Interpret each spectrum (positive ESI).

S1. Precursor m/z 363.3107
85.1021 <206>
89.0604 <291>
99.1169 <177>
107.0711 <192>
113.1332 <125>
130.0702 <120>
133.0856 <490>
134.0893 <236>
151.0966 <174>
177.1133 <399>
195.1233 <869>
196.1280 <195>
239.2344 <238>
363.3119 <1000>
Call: Tentatively 3,6,9,12-Tetraoxatetracosan-1-ol, CCCCCCCCCCCCOCCOCCOCCOCCO or a related isomer (C20H42O5, [M+H]+). Class: Organooxygen compounds. Estimated probability 0.58. It comes off at 6.6 min.
Candidates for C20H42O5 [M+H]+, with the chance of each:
3,6,9,12-Tetraoxatetracosan-1-ol, CCCCCCCCCCCCOCCOCCOCCOCCO (23%)
none of these (77%)
Fragment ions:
m/z 363.3119 C20H43O5+ precursor
m/z 195.1233 C8H19O5+
m/z 151.0966 C6H15O4+
m/z 113.1332 C8H17+
m/z 107.0711 C4H11O3+
m/z 99.1169 C7H15+
m/z 85.1021 C6H13+

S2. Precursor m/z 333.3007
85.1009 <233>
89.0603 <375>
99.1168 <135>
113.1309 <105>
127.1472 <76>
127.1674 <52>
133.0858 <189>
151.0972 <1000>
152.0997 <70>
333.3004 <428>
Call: Tentatively 2-[2-(2-tridecoxyethoxy)ethoxy]ethanol, CCCCCCCCCCCCCOCCOCCOCCO or a related isomer (C19H40O4, [M+H]+). Estimated probability 0.51. It comes off at 6.8 min.
Candidates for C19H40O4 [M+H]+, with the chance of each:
2-[2-(2-tridecoxyethoxy)ethoxy]ethanol, CCCCCCCCCCCCCOCCOCCOCCO (41%)
none of these (59%)
Fragment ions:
m/z 333.3004 C19H41O4+ precursor
m/z 151.0972 C6H15O4+
m/z 127.1472 C9H19+
m/z 99.1168 C7H15+
m/z 85.1009 C6H13+

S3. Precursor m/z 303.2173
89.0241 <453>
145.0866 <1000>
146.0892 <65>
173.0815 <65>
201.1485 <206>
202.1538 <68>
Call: Likely dibutyl 2-butoxybutanedioate, CCCCOC(=O)CC(OCCCC)C(=O)OCCCC (C16H30O5, [M+H]+). Estimated probability 0.70. It comes off at 6.9 min.
Candidates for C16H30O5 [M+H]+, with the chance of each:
dibutyl 2-butoxybutanedioate, CCCCOC(=O)CC(OCCCC)C(=O)OCCCC (70%)
bis(2-methylpropyl) 2-(2-methylpropoxy)butanedioate, CC(C)COC(=O)CC(OCC(C)C)C(=O)OCC(C)C (3%)
none of these (27%)
Fragment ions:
m/z 201.1485 C11H21O3+
m/z 173.0815 C8H13O4+
m/z 145.0866 C7H13O3+
m/z 89.0241 C3H5O3+

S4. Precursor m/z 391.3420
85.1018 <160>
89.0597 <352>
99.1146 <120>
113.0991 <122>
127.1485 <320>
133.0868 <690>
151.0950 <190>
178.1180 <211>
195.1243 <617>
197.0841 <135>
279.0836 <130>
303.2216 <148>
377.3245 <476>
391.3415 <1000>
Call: Ion formula probably C22H47O5+. It comes off at 7.1 min.

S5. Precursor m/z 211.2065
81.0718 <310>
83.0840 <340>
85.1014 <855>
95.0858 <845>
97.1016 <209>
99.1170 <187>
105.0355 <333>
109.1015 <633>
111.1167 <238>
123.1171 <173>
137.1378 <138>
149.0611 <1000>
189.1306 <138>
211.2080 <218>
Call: Ion formula C14H27O+; adduct and structure open. This scan alone may not settle the call. It comes off at 7.1 min.

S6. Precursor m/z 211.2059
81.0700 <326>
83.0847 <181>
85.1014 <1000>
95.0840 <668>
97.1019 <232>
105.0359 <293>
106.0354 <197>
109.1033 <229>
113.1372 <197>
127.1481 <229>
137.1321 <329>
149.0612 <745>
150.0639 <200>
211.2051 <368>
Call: Ion formula probably C14H27O+. Much of the strong signal is not assigned to this ion. It comes off at 7.2 min.

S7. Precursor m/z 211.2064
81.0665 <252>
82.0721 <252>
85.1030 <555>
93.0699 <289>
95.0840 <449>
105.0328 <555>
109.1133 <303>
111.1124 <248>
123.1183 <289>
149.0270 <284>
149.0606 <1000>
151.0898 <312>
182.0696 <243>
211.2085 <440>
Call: Fragments with one fitting formula: 123.1183 C9H15+. No formula scored well. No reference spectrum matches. It comes off at 7.2 min.

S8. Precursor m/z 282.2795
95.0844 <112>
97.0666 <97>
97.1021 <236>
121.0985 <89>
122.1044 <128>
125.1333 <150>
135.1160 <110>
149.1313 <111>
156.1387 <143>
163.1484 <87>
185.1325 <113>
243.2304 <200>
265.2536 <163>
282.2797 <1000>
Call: Ion formula C18H36NO+; adduct and structure open. It comes off at 7.3 min.

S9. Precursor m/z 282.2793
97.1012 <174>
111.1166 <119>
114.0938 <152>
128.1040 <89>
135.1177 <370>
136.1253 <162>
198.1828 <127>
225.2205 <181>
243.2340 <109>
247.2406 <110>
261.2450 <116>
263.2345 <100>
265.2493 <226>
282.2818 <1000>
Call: Ion formula C18H36NO+; adduct and structure open. It comes off at 7.4 min.

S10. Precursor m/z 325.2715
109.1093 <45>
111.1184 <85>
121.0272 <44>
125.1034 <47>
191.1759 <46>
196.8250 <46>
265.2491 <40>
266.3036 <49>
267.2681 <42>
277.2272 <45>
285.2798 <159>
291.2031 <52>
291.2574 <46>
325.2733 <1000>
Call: Losses from the precursor: C2H4O2 to 265.2491. Fragments with one fitting formula: 111.1184 C8H15+. No formula scored well. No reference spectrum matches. It comes off at 7.5 min.

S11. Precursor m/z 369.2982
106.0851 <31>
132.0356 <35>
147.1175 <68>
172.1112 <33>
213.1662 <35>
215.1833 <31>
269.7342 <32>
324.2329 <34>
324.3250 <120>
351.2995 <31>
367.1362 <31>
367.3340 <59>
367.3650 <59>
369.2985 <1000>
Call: Ion formula probably C20H42NaO4+. Another ion of the same compound would help confirm this. It comes off at 7.5 min.

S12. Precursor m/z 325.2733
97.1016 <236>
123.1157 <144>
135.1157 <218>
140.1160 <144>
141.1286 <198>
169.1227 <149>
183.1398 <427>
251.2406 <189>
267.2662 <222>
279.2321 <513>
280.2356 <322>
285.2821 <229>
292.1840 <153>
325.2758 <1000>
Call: Ion formula probably C20H37O3+. It comes off at 7.7 min.

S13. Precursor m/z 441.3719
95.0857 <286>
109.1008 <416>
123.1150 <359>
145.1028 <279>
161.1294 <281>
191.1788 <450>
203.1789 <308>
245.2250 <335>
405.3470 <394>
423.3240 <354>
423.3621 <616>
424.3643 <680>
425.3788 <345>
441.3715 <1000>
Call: Ion formula probably C30H49O2+. It comes off at 7.7 min.

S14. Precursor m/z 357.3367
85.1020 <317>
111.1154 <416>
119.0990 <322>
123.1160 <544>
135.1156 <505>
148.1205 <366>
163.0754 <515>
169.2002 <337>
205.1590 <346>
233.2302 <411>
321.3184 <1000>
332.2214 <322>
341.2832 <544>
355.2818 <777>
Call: Ion formula probably C22H45O3+. Much of the strong signal is not assigned to this ion. It comes off at 7.8 min.

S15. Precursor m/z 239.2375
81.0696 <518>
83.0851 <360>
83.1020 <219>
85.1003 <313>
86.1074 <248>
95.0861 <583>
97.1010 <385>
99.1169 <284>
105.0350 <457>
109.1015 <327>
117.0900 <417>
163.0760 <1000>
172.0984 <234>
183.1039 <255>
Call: Ion formula probably C16H31O+. It comes off at 7.8 min.

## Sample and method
Organism or sample type: Homo sapiens
Instrument: maXis (Bruker Daltonics maXis series)
Study design: Human stool samples were profiled to compare high and low biomass swab and extraction approaches by LC-MS/MS. Runs include a dilution series of a stool sample and plate-based swab extractions.
Preparation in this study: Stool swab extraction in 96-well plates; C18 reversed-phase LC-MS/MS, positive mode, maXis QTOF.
Material: human stool
Project: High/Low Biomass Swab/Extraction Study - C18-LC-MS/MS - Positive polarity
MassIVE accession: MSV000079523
